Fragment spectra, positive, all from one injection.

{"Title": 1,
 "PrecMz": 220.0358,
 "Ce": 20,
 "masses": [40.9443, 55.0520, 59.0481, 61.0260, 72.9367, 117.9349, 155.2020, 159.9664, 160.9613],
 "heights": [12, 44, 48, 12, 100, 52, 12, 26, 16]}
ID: Likely inorganic or metal-containing ion. A better scan would help confirm this. Confidence 0.77. RT = 23.3 min

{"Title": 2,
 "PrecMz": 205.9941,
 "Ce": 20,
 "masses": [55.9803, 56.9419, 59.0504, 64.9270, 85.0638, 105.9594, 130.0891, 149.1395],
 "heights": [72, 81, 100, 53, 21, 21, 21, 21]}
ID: No confident formula. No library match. RT = 23.3 min

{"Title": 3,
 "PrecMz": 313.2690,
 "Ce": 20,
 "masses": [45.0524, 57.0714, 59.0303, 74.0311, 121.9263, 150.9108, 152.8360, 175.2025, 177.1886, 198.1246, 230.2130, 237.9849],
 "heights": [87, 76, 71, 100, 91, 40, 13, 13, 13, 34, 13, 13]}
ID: Tentative composition C19H37O3+. A better scan would help confirm this. Much of the strong signal is not assigned to this ion. RT = 23.3 min

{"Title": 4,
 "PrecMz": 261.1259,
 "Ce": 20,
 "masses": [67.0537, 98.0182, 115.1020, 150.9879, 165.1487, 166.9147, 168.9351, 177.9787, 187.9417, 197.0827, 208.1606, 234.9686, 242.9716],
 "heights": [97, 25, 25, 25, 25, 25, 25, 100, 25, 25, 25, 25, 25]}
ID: Tentative composition C10H22NaO6+. Another ion of the same compound would help confirm this. Much of the strong signal is not assigned to this ion. RT = 23.3 min

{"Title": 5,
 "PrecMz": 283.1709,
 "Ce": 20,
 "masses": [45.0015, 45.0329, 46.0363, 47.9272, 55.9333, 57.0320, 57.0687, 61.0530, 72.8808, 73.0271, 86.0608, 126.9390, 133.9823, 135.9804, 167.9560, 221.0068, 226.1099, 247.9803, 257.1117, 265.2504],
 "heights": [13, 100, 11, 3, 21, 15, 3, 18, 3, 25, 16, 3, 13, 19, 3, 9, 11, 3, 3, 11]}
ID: Ion C16H27O2S+, likely [M+H]+ of C16H26O2S; structure open. A better scan would help confirm this. Confidence 0.74. RT = 23.3 min.
Peak formulas, by exact mass: 45.0329 = C2H5O+; 57.0320 = C3H5O+; 73.0271 = C3H5O2+
Ranked candidates for C16H26O2S [M+H]+: 1-methylsulfonyl-4-nonylbenzene, CCCCCCCCCc1ccc(S(C)(=O)=O)cc1: 33%; not listed: 67%

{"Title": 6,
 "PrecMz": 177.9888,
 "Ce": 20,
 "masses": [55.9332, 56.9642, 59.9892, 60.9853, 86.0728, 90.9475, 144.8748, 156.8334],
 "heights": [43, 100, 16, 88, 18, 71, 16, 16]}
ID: Likely inorganic or metal-containing ion. Confidence 0.80. RT = 23.3 min

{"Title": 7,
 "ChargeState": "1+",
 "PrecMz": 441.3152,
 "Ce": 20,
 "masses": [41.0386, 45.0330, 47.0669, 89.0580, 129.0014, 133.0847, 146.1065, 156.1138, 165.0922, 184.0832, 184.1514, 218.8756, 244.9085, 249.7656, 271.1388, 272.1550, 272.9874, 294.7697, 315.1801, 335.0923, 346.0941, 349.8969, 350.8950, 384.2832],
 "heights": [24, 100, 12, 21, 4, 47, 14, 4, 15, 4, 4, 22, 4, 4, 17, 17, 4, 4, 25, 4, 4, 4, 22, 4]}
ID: Low-mass fragments fit 89.0580 C4H9O2+, 45.0330 C2H5O+, 41.0386 C3H5+. Possible markers: 89.0580 (polyethylene glycol unit). No confident formula. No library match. RT = 23.3 min

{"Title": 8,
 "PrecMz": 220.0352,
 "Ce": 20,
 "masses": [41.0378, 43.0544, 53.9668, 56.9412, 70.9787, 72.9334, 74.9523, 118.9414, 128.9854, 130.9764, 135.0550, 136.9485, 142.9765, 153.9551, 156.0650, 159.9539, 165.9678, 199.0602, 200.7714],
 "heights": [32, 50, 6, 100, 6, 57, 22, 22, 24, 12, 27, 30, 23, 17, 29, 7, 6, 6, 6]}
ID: Likely inorganic or metal-containing ion. Confidence 0.65. RT = 23.3 min

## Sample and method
Species: Homo sapiens
MS platform: Bruker TIMS tof MS
Extract: FASP filtrate
Material: urine
Sample: chromatography: Reversed phase; Bruker Intensity Solo 1.8 C18-2 (2.1 × 100 mm 1.8 μm 90 Å); factor: Metabolite peak Area; sample source: Urine
Study: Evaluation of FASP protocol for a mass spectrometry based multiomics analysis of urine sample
